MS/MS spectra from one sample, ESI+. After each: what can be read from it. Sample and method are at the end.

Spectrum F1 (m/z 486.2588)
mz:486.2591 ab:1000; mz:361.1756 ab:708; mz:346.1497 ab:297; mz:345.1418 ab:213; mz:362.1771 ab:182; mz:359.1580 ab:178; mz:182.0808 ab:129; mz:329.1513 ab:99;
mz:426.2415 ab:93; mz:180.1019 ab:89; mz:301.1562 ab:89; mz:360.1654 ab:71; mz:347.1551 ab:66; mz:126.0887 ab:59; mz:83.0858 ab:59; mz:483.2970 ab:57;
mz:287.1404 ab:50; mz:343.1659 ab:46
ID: Ion C26H36N3O6+, likely [M+H]+ of C26H35N3O6; structure open. It comes off at 5.5 min.
Peaks:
83.0858 = C6H11+
180.1019 = C10H14NO2+
182.0808 = C9H12NO3+
329.1513 = C23H21O2+
345.1418 = C18H21N2O5+
346.1497 = C18H22N2O5+•
359.1580 = C19H23N2O5+
360.1654 = C19H24N2O5+•
361.1756 = C19H25N2O5+
486.2591 = C26H36N3O6+ (precursor)

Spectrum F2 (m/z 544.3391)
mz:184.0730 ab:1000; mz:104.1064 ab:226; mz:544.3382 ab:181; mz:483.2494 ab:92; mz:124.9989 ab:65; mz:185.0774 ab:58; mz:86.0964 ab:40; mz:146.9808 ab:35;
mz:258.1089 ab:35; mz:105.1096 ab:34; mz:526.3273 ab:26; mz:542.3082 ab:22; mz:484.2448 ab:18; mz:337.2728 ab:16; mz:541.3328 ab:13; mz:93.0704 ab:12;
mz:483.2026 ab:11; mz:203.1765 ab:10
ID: Likely the lipid LPC 20:4 (C28H50NO7P, [M+H]+). It comes off at 6.9 min.
Peaks:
104.1064 = C5H14NO+
124.9989 = C2H6O4P+
184.0730 = C5H15NO4P+
544.3382 = C28H51NO7P+ (precursor)

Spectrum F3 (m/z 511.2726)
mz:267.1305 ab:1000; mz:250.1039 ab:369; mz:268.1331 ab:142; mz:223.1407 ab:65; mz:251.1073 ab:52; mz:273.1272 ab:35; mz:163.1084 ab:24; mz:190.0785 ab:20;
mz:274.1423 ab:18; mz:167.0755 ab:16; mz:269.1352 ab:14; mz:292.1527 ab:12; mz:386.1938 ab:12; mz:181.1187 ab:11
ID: Tentative composition C22H40N4NaO8+. It comes off at 5.3 min.

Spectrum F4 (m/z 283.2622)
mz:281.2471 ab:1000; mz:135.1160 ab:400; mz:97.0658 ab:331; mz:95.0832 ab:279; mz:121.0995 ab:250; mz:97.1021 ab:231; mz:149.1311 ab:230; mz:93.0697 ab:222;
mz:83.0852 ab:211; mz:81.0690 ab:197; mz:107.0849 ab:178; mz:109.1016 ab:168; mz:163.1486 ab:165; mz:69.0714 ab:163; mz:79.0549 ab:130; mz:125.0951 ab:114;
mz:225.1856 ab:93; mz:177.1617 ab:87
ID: Ion formula C18H35O2+; adduct and structure open. It comes off at 7.6 min.

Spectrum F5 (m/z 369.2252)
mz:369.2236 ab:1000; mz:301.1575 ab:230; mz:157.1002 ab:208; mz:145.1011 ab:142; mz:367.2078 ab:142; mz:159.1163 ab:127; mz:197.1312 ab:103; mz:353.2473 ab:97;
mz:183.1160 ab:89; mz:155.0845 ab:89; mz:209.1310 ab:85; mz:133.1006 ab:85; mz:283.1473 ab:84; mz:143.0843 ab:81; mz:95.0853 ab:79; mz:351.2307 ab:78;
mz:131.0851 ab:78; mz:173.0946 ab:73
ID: Small ions: 159.1163 C12H15+, 157.1002 C12H13+, 155.0845 C12H11+, 145.1011 C11H13+, 143.0843 C11H11+, 133.1006 C10H13+, 131.0851 C10H11+, 95.0853 C7H11+. No formula scored well. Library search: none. It comes off at 5.2 min.

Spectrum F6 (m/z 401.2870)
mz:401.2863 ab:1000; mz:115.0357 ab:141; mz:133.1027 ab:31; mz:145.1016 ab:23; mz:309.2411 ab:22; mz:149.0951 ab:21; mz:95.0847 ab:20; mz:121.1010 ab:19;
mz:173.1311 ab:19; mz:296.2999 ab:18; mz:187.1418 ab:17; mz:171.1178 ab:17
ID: Ion C20H42NaO6+, likely [M+Na]+ of C20H42O6; structure open. This scan alone may not settle the call. It comes off at 6.9 min.
Peaks:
95.0847 = C7H11+
115.0357 = C3H8NaO3+
121.1010 = C9H13+
145.1016 = C11H13+
149.0951 = C10H13O+
173.1311 = C13H17+
309.2411 = C19H33O3+
401.2863 = C20H42NaO6+ (precursor)

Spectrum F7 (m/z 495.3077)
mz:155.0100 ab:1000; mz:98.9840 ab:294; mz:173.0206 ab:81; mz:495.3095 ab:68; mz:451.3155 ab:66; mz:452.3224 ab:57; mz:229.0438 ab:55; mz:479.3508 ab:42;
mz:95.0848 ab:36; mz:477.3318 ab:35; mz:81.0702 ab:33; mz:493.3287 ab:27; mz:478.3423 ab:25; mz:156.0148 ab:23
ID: Ion C24H48O8P+, likely [M+H]+ of C24H47O8P; structure open. Class: Glycerophospholipids. It comes off at 7.8 min.
Peaks:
98.9840 = H4O4P+
155.0100 = C3H8O5P+
173.0206 = C3H10O6P+
451.3155 = C23H48O6P+
495.3095 = C24H48O8P+ (precursor)

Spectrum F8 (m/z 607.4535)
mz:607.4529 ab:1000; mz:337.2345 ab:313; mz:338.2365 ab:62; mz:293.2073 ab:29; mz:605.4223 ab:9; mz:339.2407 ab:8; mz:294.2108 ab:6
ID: Tentative composition C34H64NaO7+. It comes off at 7.8 min.
Peaks:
293.2073 = C16H30NaO3+
607.4529 = C34H64NaO7+ (precursor)

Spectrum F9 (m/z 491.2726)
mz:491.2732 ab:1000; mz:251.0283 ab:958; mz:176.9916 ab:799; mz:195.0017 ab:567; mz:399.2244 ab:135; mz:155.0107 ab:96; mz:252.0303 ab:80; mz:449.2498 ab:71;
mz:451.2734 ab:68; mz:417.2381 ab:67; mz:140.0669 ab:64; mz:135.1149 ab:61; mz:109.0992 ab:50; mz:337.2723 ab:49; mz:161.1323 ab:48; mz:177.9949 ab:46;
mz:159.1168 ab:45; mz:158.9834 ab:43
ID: A weak lead: LPG O-16:1, C22H45O8P, [M+Na]+. It comes off at 7.6 min.
Peaks:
158.9834 = C5H4O4P+
159.1168 = C12H15+
161.1323 = C12H17+
176.9916 = C3H7NaO5P+
195.0017 = C3H9NaO6P+
251.0283 = C6H13NaO7P+
337.2723 = C21H37O3+
399.2244 = C19H37NaO5P+
491.2732 = C22H45NaO8P+ (precursor)

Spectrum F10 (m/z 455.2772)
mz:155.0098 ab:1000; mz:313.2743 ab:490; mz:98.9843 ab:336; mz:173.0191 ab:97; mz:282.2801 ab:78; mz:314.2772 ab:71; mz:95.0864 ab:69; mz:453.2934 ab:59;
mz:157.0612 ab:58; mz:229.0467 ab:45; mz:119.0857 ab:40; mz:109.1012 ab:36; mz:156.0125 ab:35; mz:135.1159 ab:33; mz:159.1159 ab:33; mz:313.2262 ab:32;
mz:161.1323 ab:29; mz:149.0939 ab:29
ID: Ion C21H44O8P+, likely [M+H]+ of C21H43O8P; structure open. This scan alone may not settle the call. It comes off at 7.2 min.
Peaks:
98.9843 = H4O4P+
155.0098 = C3H8O5P+
157.0612 = C4H14O4P+
229.0467 = C6H14O7P+
313.2743 = C19H37O3+

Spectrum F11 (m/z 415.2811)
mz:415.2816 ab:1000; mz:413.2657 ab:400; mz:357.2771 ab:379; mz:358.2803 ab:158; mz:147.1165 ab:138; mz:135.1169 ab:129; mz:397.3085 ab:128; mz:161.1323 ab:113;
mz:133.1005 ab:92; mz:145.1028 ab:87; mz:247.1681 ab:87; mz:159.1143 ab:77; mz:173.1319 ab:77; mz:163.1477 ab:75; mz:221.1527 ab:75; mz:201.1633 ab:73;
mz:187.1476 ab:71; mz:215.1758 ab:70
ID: Ion formula C24H40NaO4+; adduct and structure open. Class: Steroids and steroid derivatives. It comes off at 6.7 min.
Peaks:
133.1005 = C10H13+
135.1169 = C10H15+
147.1165 = C11H15+
161.1323 = C12H17+
163.1477 = C12H19+
173.1319 = C13H17+
187.1476 = C14H19+
201.1633 = C15H21+
221.1527 = C14H21O2+
247.1681 = C16H23O2+
415.2816 = C24H40NaO4+ (precursor)

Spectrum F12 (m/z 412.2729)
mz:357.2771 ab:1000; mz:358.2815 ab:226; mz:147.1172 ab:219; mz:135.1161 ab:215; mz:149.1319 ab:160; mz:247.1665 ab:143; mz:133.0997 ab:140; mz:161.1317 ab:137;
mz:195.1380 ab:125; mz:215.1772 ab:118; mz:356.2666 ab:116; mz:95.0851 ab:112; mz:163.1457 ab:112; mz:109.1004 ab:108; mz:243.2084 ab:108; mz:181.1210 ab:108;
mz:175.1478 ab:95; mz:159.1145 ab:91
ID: Small ions: 161.1317 C12H17+, 149.1319 C11H17+, 147.1172 C11H15+, 135.1161 C10H15+, 109.1004 C8H13+, 95.0851 C7H11+. No formula scored well. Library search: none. It comes off at 6.7 min.

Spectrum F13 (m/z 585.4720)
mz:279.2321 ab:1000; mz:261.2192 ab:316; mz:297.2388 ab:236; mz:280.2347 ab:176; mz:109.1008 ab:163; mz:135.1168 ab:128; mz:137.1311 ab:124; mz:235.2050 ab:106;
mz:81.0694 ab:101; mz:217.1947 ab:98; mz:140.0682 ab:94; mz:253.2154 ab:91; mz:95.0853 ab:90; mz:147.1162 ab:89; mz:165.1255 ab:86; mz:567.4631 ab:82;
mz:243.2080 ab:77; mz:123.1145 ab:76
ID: Tentative composition C34H65O7+. It comes off at 7.9 min.
Peaks:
81.0694 = C6H9+
95.0853 = C7H11+
109.1008 = C8H13+
135.1168 = C10H15+
137.1311 = C10H17+
147.1162 = C11H15+
217.1947 = C16H25+
235.2050 = C16H27O+
253.2154 = C16H29O2+
261.2192 = C18H29O+
279.2321 = C18H31O2+
567.4631 = C34H63O6+

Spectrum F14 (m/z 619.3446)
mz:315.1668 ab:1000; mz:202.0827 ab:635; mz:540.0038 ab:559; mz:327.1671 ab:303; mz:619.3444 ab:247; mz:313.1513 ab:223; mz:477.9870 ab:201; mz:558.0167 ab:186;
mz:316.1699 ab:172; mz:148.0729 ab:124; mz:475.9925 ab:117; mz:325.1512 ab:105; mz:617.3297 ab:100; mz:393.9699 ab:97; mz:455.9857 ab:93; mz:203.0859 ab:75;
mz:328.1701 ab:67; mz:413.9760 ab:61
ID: [M+Na]+ of C33H48N4O6, probably Stercobilinogen, CCC1C(=O)NC(Cc2[nH]c(Cc3[nH]c(CC4NC(=O)C(C)C4CC)c(C)c3CCC(=O)O)c(CCC(=O)O)c2C)C1C. It comes off at 6.1 min.
Peaks:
148.0729 = C7H11NNaO+
619.3444 = C33H48N4NaO6+ (precursor)
Ranked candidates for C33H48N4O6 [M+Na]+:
Stercobilinogen, CCC1C(=O)NC(Cc2[nH]c(Cc3[nH]c(CC4NC(=O)C(C)C4CC)c(C)c3CCC(=O)O)c(CCC(=O)O)c2C)C1C (0.71)
something else (0.29)

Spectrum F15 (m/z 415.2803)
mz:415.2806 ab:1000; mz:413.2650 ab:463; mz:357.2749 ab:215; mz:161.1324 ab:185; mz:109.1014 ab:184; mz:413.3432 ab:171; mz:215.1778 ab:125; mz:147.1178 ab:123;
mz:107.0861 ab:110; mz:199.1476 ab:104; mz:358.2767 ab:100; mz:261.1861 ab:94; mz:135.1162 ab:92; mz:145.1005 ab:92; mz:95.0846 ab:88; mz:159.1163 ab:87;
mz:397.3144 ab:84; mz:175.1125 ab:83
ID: Ion formula C24H40NaO4+; adduct and structure open. Class: Steroids and steroid derivatives. It comes off at 6.8 min.
Peaks:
95.0846 = C7H11+
107.0861 = C8H11+
109.1014 = C8H13+
135.1162 = C10H15+
145.1005 = C11H13+
159.1163 = C12H15+
161.1324 = C12H17+
199.1476 = C15H19+
215.1778 = C16H23+
357.2749 = C22H38NaO2+
415.2806 = C24H40NaO4+ (precursor)

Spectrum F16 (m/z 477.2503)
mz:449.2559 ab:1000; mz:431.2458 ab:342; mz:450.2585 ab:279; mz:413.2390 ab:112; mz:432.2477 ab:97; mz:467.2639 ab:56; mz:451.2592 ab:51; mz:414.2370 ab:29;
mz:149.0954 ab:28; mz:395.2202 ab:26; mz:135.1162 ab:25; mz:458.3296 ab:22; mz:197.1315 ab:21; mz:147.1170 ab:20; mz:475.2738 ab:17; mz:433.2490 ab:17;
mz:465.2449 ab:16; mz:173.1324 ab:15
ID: Mass differences fit CO to 449.2559, CH2O2 to 431.2458. No formula scored well. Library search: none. It comes off at 6.1 min.

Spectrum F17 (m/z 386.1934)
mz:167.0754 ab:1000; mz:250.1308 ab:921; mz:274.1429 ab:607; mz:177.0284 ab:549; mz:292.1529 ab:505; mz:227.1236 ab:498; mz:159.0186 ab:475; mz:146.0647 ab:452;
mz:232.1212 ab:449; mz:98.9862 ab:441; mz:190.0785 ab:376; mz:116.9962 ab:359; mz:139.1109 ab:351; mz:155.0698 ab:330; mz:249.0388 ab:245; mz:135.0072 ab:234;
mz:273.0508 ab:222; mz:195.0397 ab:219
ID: No formula scored well. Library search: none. It comes off at 5.2 min.

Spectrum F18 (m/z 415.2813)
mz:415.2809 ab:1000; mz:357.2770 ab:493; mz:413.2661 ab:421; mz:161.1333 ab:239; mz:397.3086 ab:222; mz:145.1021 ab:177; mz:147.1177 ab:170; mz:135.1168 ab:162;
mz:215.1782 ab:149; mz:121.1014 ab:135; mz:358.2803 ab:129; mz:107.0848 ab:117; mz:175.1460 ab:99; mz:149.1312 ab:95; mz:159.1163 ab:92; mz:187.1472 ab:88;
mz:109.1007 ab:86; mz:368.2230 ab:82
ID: Ion C24H40NaO4+, likely [M+Na]+ of C24H40O4; structure open. Class: Steroids and steroid derivatives. It comes off at 6.7 min.
Peaks:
107.0848 = C8H11+
109.1007 = C8H13+
121.1014 = C9H13+
135.1168 = C10H15+
149.1312 = C11H17+
159.1163 = C12H15+
187.1472 = C14H19+
215.1782 = C16H23+
415.2809 = C24H40NaO4+ (precursor)
Ranked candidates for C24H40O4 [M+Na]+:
Deoxycholic acid, CC(CCC(=O)O)C1CCC2C3CCC4CC(O)CCC4(C)C3CC(O)C12C (0.19)
CC(CCC(=O)O)C1CCC2C1C(C)CC1C2C(O)CC2CC(O)CCC21C (0.06)
CC(CCC(=O)O)C1CCC2C3CCC4CC(O)CCC4(C)C3C(O)CC12C (0.06)
11beta,12beta-Dihydroxy-5beta-cholan-24-oic Acid, CC(CCC(=O)O)C1CCC2C3CCC4CCCCC4(C)C3C(O)C(O)C12C (0.05)
Avideoxycholic acid, CC(CCC(=O)O)C1C(O)CC2C3CCC4CC(O)CCC4(C)C3CCC21C (0.05)
something else (0.59)

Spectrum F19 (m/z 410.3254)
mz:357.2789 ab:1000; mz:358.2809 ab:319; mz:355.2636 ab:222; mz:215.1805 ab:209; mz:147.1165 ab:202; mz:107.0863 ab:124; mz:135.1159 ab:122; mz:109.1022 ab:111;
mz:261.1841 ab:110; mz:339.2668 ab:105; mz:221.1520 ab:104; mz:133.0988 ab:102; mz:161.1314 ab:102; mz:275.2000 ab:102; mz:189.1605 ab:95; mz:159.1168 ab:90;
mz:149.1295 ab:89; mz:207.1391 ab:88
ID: Likely ChenoDeoxyCholic acid, CC(CCC(=O)O)C1CCC2C3C(O)CC4CC(O)CCC4(C)C3CCC12C or a close isomer (C24H40O4, [M+NH4]+). It comes off at 6.7 min.
Peaks:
135.1159 = C10H15+
147.1165 = C11H15+
159.1168 = C12H15+
161.1314 = C12H17+
221.1520 = C14H21O2+
339.2668 = C24H35O+
357.2789 = C24H37O2+
Ranked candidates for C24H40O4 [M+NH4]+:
Deoxycholic acid, CC(CCC(=O)O)C1CCC2C3CCC4CC(O)CCC4(C)C3CC(O)C12C (0.30)
ChenoDeoxyCholic acid, CC(CCC(=O)O)C1CCC2C3C(O)CC4CC(O)CCC4(C)C3CCC12C (0.09)
Hyodeoxycholic acid, CC(CCC(=O)O)C1CCC2C3CC(O)C4CC(O)CCC4(C)C3CCC12C (0.09)
CC(CCC(=O)O)C1CCC2C3CCC4CC(O)CCC4(C)C3C(O)CC12C (0.05)
something else (0.47)

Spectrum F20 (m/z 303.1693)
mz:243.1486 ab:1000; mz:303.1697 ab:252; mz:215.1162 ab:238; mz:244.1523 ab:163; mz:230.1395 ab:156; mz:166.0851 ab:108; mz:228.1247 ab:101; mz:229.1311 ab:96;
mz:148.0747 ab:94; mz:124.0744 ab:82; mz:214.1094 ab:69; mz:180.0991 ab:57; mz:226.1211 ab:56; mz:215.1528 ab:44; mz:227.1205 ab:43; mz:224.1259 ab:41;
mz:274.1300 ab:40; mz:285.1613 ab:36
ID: Tentatively CCC1=C(C)C(=O)NC1=Cc1[nH]c(C)c(CCC(=O)O)c1C or a related isomer (C17H22N2O3, [M+H]+). Class: Tetrapyrroles and derivatives. It comes off at 5.5 min.
Peaks:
124.0744 = C7H10NO+
148.0747 = C9H10NO+
166.0851 = C9H12NO2+
215.1162 = C13H15N2O+
215.1528 = C14H19N2+
224.1259 = C12H18NO3+
226.1211 = C15H16NO+
228.1247 = C14H16N2O+•
230.1395 = C14H18N2O+•
243.1486 = C15H19N2O+
303.1697 = C17H23N2O3+ (precursor)
Ranked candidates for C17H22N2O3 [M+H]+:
CCC1=C(C)C(=O)NC1=Cc1[nH]c(C)c(CCC(=O)O)c1C (0.20)
CCC1=C(CC)C(=Cc2[nH]cc(CCC(=O)O)c2C)NC1=O (0.04)
CCC1=C(C)C(=O)NC1=Cc1cc(C)c(CCCC(=O)O)[nH]1 (0.03)
something else (0.73)

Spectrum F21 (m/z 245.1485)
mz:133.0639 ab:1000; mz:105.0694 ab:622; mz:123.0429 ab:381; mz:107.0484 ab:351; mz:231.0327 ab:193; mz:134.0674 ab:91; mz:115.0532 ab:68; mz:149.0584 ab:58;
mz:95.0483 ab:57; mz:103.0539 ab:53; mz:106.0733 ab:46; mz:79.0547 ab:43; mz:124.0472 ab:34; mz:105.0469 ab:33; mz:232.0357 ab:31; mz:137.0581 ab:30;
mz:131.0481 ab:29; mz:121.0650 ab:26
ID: Ion formula C11H21N2O4+; adduct and structure open. This scan alone may not settle the call. It comes off at 5.1 min.
Peaks:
79.0547 = C6H7+
95.0483 = C6H7O+
103.0539 = C8H7+
105.0694 = C8H9+
107.0484 = C7H7O+
115.0532 = C9H7+
123.0429 = C7H7O2+
133.0639 = C9H9O+
149.0584 = C9H9O2+

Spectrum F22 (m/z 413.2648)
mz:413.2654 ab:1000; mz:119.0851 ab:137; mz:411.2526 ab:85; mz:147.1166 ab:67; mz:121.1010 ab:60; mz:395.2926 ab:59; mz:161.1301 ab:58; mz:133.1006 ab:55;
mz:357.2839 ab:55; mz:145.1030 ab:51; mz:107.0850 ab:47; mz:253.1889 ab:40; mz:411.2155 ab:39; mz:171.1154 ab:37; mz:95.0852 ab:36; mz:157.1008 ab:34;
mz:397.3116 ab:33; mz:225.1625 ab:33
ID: Tentative composition C24H38NaO4+. It comes off at 6.5 min.
Peaks:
95.0852 = C7H11+
107.0850 = C8H11+
119.0851 = C9H11+
121.1010 = C9H13+
133.1006 = C10H13+
147.1166 = C11H15+
157.1008 = C12H13+
171.1154 = C13H15+
225.1625 = C17H21+
413.2654 = C24H38NaO4+ (precursor)
Ranked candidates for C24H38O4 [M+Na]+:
Apocholic acid, CC(CCC(=O)O)C1CCC2=C3CCC4CC(O)CCC4(C)C3CC(O)C21C (0.27)
something else (0.73)

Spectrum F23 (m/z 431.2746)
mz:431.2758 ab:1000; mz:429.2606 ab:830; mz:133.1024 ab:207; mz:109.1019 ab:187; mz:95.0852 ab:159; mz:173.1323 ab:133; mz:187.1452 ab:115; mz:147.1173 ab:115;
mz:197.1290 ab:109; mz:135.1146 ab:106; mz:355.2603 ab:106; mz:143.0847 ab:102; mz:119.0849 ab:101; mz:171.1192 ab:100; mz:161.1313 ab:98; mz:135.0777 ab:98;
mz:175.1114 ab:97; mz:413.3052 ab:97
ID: Ion formula C24H40NaO5+; adduct and structure open. It comes off at 5.8 min.

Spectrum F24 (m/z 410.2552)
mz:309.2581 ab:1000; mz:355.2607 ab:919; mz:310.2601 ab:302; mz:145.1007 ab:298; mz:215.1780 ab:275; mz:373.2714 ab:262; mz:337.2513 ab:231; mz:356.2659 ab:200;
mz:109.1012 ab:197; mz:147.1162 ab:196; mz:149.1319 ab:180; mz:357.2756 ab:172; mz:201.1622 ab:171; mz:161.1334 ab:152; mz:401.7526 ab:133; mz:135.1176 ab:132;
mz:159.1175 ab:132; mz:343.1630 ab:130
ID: Small ions: 149.1319 C11H17+, 147.1162 C11H15+, 145.1007 C11H13+, 109.1012 C8H13+. No formula scored well. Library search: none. It comes off at 6.4 min.

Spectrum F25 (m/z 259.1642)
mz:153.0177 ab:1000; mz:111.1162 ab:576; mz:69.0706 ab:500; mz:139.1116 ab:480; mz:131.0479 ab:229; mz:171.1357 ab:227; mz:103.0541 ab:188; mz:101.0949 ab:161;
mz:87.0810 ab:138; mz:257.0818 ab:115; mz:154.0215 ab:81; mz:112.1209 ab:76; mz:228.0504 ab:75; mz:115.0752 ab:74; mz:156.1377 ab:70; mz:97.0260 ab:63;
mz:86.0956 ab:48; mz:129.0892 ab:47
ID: Ion C12H23N2O4+, likely [M+H]+ of C12H22N2O4; structure open. It comes off at 6.0 min.
Peaks:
69.0706 = C5H9+
86.0956 = C5H12N+
87.0810 = C5H11O+
101.0949 = C6H13O+
103.0541 = C8H7+
111.1162 = C8H15+
115.0752 = C6H11O2+
131.0479 = C9H7O+
139.1116 = C9H15O+
156.1377 = C9H18NO+

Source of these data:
Organism: Rattus norvegicus
Instrument: impact
Method: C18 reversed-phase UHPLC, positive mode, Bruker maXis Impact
Material: cecal content
